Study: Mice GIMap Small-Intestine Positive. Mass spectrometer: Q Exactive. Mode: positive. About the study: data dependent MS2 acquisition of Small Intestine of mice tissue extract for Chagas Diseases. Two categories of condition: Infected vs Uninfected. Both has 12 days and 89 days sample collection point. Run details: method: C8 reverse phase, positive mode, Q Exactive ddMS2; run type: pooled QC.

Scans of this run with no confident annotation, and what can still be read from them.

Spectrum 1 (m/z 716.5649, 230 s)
264.269 [1.000] (C18H34N+)
518.493 [0.266] (C34H64NO2+)
82.065 [0.216] (C5H8N+)
252.269 [0.149] (C17H34N+)
59.049 [0.147] (C3H7O+)
536.504 [0.136] (C34H66NO3+)
56.050 [0.070] (C3H6N+)
67.054 [0.068] (C5H7+)
55.055 [0.061] (C4H7+)
95.085 [0.061] (C7H11+)
Best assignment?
Likely the lipid HexCer 34:1;O3 (C40H77NO9, [M+H]+). Confidence 0.71.

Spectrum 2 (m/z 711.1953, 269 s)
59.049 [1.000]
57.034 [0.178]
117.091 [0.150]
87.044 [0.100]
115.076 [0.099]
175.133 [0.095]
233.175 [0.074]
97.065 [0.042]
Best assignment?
Candidate ion formulas, none certain: C26H40NaO21+ (86% of fragment height); C21H44O24P+ (86% of fragment height); C28H39O21+ (83% of fragment height). Low-mass fragments fit 117.091 C6H13O2+, 115.076 C6H11O2+, 87.044 C4H7O2+, 59.049 C3H7O+, 57.034 C3H5O+.

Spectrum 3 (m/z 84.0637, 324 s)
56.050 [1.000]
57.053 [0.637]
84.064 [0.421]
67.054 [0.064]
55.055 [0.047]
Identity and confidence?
Neutral losses: HCN to 57.053.
